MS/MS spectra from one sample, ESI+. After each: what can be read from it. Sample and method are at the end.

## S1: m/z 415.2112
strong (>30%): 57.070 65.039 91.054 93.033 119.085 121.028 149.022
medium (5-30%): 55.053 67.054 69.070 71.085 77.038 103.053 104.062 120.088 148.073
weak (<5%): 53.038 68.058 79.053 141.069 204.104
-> The ion is C24H31O6+. A better scan would help confirm this. (p = 0.91). RT 9.8 min.
Assigned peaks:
- 53.038 C4H5+
- 55.053 C4H7+
- 57.070 C4H9+
- 65.039 C5H5+
- 67.054 C5H7+
- 69.070 C5H9+
- 71.085 C5H11+
- 77.038 C6H5+
- 91.054 C7H7+
- 93.033 C6H5O+
- 103.053 C8H7+
- 119.085 C9H11+
- 121.028 C7H5O2+
- 149.022 C8H5O3+
Candidates, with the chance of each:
- Schizandrin, COc1cc2c(c(OC)c1OC)-c1c(cc(OC)c(OC)c1OC)CC(C)(O)C(C)C2 as [M+H-H2O]+, p=0.26
- CCc1ccc(C2OC3COC(c4ccc(CC)cc4)OC3C(C(O)CO)O2)cc1 as [M+H]+, p=0.17
- other, p=0.57

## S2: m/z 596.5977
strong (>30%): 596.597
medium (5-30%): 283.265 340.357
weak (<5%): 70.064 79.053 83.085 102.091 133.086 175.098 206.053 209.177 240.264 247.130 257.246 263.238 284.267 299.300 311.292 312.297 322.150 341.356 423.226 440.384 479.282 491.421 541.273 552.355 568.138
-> Tentative composition C38H78NO3+. RT 9.9 min.

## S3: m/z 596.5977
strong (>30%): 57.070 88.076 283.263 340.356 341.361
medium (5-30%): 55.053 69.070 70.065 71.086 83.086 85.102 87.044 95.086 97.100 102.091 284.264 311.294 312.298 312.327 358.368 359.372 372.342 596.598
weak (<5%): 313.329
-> Tentative composition C38H78NO3+. (p = 0.59). RT 10.0 min.
Assigned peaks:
- 57.070 C4H9+
- 69.070 C5H9+
- 70.065 C4H8N+
- 71.086 C5H11+
- 83.086 C6H11+
- 87.044 C4H7O2+
- 88.076 C4H10NO+
- 95.086 C7H11+
- 97.100 C7H13+
- 102.091 C5H12NO+
- 283.263 C18H35O2+
- 311.294 C20H39O2+
- 312.327 C20H42NO+
- 340.356 C22H46NO+
- 358.368 C22H48NO2+
- 596.598 C38H78NO3+ (precursor)

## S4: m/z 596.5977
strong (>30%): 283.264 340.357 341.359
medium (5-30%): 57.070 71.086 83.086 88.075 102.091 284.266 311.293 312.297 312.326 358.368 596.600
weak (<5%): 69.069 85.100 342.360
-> Tentative composition C38H78NO3+. (p = 0.59). RT 9.7 min.
Assigned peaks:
- 57.070 C4H9+
- 69.069 C5H9+
- 71.086 C5H11+
- 83.086 C6H11+
- 85.100 C6H13+
- 88.075 C4H10NO+
- 102.091 C5H12NO+
- 283.264 C18H35O2+
- 311.293 C20H39O2+
- 312.326 C20H42NO+
- 340.357 C22H46NO+
- 358.368 C22H48NO2+
- 596.600 C38H78NO3+ (precursor)

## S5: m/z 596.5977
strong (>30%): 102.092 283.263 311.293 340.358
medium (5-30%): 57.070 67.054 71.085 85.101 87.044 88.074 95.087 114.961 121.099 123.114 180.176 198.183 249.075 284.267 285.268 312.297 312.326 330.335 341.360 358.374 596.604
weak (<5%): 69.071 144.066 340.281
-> Tentative composition C38H78NO3+. (p = 0.59). RT 10.0 min.
Assigned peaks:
- 57.070 C4H9+
- 67.054 C5H7+
- 69.071 C5H9+
- 71.085 C5H11+
- 85.101 C6H13+
- 87.044 C4H7O2+
- 102.092 C5H12NO+
- 283.263 C18H35O2+
- 311.293 C20H39O2+
- 312.326 C20H42NO+
- 330.335 C20H44NO2+
- 340.358 C22H46NO+
- 596.604 C38H78NO3+ (precursor)

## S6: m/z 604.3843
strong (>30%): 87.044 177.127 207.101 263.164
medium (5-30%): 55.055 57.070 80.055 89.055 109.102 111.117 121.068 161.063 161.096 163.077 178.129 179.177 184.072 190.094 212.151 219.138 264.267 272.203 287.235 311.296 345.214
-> Tentatively Cc1cc(CCC(=O)OCCOCCOCCOC(=O)CCc2cc(C)c(O)c(C(C)(C)C)c2)cc(C(C)(C)C)c1O (C34H50O8, [M+NH4]+). Class: Benzene and substituted derivatives. (p = 0.54). RT 9.8 min.
Assigned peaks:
- 55.055 C4H7+
- 57.070 C4H9+
- 87.044 C4H7O2+
- 109.102 C8H13+
- 111.117 C8H15+
- 161.096 C11H13O+
- 177.127 C12H17O+
- 207.101 C12H15O3+
- 219.138 C14H19O2+
- 263.164 C16H23O3+
- 264.267 C18H34N+
- 311.296 C20H39O2+
Candidates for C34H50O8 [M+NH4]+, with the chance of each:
- Cc1cc(CCC(=O)OCCOCCOCCOC(=O)CCc2cc(C)c(O)c(C(C)(C)C)c2)cc(C(C)(C)C)c1O, p=0.54
- Cc1cc(O)c(C(C)(C)C)cc1CCC(=O)OCCOCCOCCOC(=O)CCc1cc(C(C)(C)C)c(O)cc1C, p=0.06
- other, p=0.40

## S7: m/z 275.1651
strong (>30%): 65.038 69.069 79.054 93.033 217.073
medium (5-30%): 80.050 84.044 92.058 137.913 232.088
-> Tentative composition C17H23O3+. A better scan would help confirm this. (p = 0.77). RT 9.7 min.
Assigned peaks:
- 65.038 C5H5+
- 69.069 C5H9+
- 79.054 C6H7+
- 93.033 C6H5O+
Candidates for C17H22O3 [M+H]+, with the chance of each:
- Panaquinquecol 4, CCCCCCCC1OC1CC#CC#CC(=O)C1CO1, p=0.11
- 1-hydroxy-9-phenylmethoxydec-6-yn-5-one, CC(CC#CC(=O)CCCCO)OCc1ccccc1, p=0.03
- other, p=0.86

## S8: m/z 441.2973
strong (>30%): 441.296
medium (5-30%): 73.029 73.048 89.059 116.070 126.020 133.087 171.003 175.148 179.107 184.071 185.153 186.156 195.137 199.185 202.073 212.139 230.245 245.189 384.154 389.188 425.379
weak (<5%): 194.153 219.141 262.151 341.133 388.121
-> Tentative composition C26H42NaO4+. A better scan would help confirm this. RT 9.7 min.

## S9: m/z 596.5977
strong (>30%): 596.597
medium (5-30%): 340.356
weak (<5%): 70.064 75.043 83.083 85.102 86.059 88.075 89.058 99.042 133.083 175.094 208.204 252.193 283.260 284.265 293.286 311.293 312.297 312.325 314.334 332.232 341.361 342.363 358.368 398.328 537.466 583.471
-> The ion is C38H78NO3+. A better scan would help confirm this. (p = 0.91). RT 9.7 min.
Assigned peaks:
- 85.102 C6H13+
- 86.059 C4H8NO+
- 88.075 C4H10NO+
- 311.293 C20H39O2+
- 312.325 C20H42NO+
- 340.356 C22H46NO+
- 358.368 C22H48NO2+
- 596.597 C38H78NO3+ (precursor)

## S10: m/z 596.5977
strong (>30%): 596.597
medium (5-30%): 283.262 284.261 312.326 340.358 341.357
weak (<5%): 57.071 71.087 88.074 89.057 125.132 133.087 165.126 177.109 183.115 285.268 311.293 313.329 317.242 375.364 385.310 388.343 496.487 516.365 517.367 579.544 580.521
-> Tentative composition C38H78NO3+. A better scan would help confirm this. (p = 0.87). RT 10.0 min.
Assigned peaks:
- 125.132 C9H17+
- 283.262 C18H35O2+
- 311.293 C20H39O2+
- 312.326 C20H42NO+
- 340.358 C22H46NO+
- 596.597 C38H78NO3+ (precursor)
Candidates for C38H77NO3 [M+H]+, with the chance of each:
- pentatriacontan-18-yl N-(2-hydroxyethyl)carbamate, CCCCCCCCCCCCCCCCCC(CCCCCCCCCCCCCCCCC)OC(=O)NCCO, p=0.09
- 2-[2-hydroxyethyl(octadecyl)amino]ethyl hexadecanoate, CCCCCCCCCCCCCCCCCCN(CCO)CCOC(=O)CCCCCCCCCCCCCCC, p=0.06
- 2-[hexadecyl(2-hydroxyethyl)amino]ethyl octadecanoate, CCCCCCCCCCCCCCCCCC(=O)OCCN(CCO)CCCCCCCCCCCCCCCC, p=0.04
- tetratriacontan-17-yl N-(3-hydroxypropyl)carbamate, CCCCCCCCCCCCCCCCCC(CCCCCCCCCCCCCCCC)OC(=O)NCCCO, p=0.03
- other, p=0.78

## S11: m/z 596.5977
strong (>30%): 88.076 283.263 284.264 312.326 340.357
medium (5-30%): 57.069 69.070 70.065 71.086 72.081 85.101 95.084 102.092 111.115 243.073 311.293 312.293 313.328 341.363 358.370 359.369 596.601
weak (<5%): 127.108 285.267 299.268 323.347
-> Tentative composition C38H78NO3+. (p = 0.59). RT 9.9 min.
Assigned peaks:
- 57.069 C4H9+
- 69.070 C5H9+
- 70.065 C4H8N+
- 71.086 C5H11+
- 72.081 C4H10N+
- 85.101 C6H13+
- 88.076 C4H10NO+
- 102.092 C5H12NO+
- 283.263 C18H35O2+
- 311.293 C20H39O2+
- 312.326 C20H42NO+
- 340.357 C22H46NO+
- 596.601 C38H78NO3+ (precursor)

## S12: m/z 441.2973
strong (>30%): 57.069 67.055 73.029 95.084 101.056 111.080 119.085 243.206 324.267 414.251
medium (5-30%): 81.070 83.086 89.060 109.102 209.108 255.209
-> Likely formula C26H42O4 ([M+Na]+, ion C26H42NaO4+). A better scan would help confirm this. (p = 0.72). RT 9.7 min.
Assigned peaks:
- 57.069 C4H9+
- 73.029 C3H5O2+
- 81.070 C6H9+
- 83.086 C6H11+
- 95.084 C7H11+
- 109.102 C8H13+
- 111.080 C7H11O+
- 119.085 C9H11+
Candidates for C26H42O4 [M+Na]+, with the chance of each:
- Diisononyl phthalate, CC(C)CCCCCCOC(=O)c1ccccc1C(=O)OCCCCCCC(C)C, p=0.31
- bis(2-ethylheptyl) benzene-1,2-dicarboxylate, CCCCCC(CC)COC(=O)c1ccccc1C(=O)OCC(CC)CCCCC, p=0.05
- Bis(3,5,5-trimethylhexyl) phthalate, CC(CCOC(=O)c1ccccc1C(=O)OCCC(C)CC(C)(C)C)CC(C)(C)C, p=0.05
- other, p=0.59

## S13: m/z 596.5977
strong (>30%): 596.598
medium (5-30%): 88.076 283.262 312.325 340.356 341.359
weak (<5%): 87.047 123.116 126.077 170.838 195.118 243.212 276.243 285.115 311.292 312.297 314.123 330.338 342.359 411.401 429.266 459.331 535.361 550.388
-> Tentative composition C38H78NO3+. (p = 0.89). RT 10.0 min.
Assigned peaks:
- 88.076 C4H10NO+
- 123.116 C9H15+
- 243.212 C18H27+
- 283.262 C18H35O2+
- 312.325 C20H42NO+
- 330.338 C20H44NO2+
- 340.356 C22H46NO+
- 596.598 C38H78NO3+ (precursor)
Candidates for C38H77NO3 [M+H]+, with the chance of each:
- pentatriacontan-18-yl N-(2-hydroxyethyl)carbamate, CCCCCCCCCCCCCCCCCC(CCCCCCCCCCCCCCCCC)OC(=O)NCCO, p=0.11
- 2-[2-hydroxyethyl(octadecyl)amino]ethyl hexadecanoate, CCCCCCCCCCCCCCCCCCN(CCO)CCOC(=O)CCCCCCCCCCCCCCC, p=0.08
- 2-[hexadecyl(2-hydroxyethyl)amino]ethyl octadecanoate, CCCCCCCCCCCCCCCCCC(=O)OCCN(CCO)CCCCCCCCCCCCCCCC, p=0.05
- tetratriacontan-17-yl N-(3-hydroxypropyl)carbamate, CCCCCCCCCCCCCCCCCC(CCCCCCCCCCCCCCCC)OC(=O)NCCCO, p=0.03
- other, p=0.73

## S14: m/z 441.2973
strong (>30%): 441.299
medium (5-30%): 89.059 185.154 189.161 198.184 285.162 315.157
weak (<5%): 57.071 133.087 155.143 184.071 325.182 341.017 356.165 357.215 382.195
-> Likely formula C26H42O4 ([M+Na]+, ion C26H42NaO4+). Class: Benzene and substituted derivatives. A better scan would help confirm this. (p = 0.82). RT 9.7 min.
Assigned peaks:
- 57.071 C4H9+
- 155.143 C10H19O+
- 185.154 C11H21O2+
- 315.157 C17H24NaO4+
- 441.299 C26H42NaO4+ (precursor)
Candidates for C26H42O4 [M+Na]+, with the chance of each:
- Diisononyl phthalate, CC(C)CCCCCCOC(=O)c1ccccc1C(=O)OCCCCCCC(C)C, p=0.30
- bis(2,5-dimethylheptyl) benzene-1,2-dicarboxylate, CCC(C)CCC(C)COC(=O)c1ccccc1C(=O)OCC(C)CCC(C)CC, p=0.04
- CCCCC(CC)CCOC(=O)c1ccccc1C(=O)OCC(C)CCC(C)CC, p=0.03
- bis(2-ethylheptyl) benzene-1,2-dicarboxylate, CCCCCC(CC)COC(=O)c1ccccc1C(=O)OCC(CC)CCCCC, p=0.03
- CCCCC(C)CCCOC(=O)c1ccccc1C(=O)OCCCCCC(C)CC, p=0.03
- other, p=0.57

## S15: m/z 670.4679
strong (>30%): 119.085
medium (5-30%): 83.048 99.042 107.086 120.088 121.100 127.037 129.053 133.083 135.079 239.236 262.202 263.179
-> Tentative composition C40H64NO7+. A better scan would help confirm this. (p = 0.74). RT 10.0 min.
Assigned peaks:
- 107.086 C8H11+
- 119.085 C9H11+
- 239.236 C16H31O+
- 262.202 C13H28NO4+
- 263.179 C20H23+

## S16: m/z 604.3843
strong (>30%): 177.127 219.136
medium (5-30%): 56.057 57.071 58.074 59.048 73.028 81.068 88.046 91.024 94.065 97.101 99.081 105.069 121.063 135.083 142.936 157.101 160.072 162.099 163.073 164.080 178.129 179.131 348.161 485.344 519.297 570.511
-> Tentatively Cc1cc(CCC(=O)OCCOCCOCCOC(=O)CCc2cc(C)c(O)c(C(C)(C)C)c2)cc(C(C)(C)C)c1O (C34H50O8, [M+NH4]+). RT 9.8 min.

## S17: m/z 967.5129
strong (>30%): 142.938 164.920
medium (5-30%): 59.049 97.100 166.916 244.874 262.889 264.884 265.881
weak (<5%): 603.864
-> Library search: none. Formula: undetermined. Small ions: 97.100 C7H13+, 59.049 C3H7O+. RT 10.0 min.

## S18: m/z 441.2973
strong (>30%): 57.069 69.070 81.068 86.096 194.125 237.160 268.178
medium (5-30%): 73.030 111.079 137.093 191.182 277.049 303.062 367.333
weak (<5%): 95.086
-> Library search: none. Formula: undetermined. Small ions: 86.096 C5H12N+, 69.070 C5H9+. Often a marker: 86.096 (leucine or isoleucine immonium); isomers are possible. RT 9.7 min.

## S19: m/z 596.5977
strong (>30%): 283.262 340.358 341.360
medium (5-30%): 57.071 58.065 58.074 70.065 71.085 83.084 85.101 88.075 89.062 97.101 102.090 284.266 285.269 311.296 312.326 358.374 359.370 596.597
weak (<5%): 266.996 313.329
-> Tentative composition C38H78NO3+. (p = 0.59). RT 9.9 min.
Assigned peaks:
- 57.071 C4H9+
- 58.065 C3H8N+
- 70.065 C4H8N+
- 71.085 C5H11+
- 85.101 C6H13+
- 88.075 C4H10NO+
- 97.101 C7H13+
- 283.262 C18H35O2+
- 311.296 C20H39O2+
- 312.326 C20H42NO+
- 340.358 C22H46NO+
- 596.597 C38H78NO3+ (precursor)

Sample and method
Organism: Tunicata
Instrument: 6545 Q-TOF LC/MS
Study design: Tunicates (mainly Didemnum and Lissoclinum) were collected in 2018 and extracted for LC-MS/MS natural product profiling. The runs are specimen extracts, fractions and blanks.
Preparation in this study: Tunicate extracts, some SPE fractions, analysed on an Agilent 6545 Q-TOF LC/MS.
Method: Agilent 6545 Q-TOF LC/MS
Material: tunicate
Dataset: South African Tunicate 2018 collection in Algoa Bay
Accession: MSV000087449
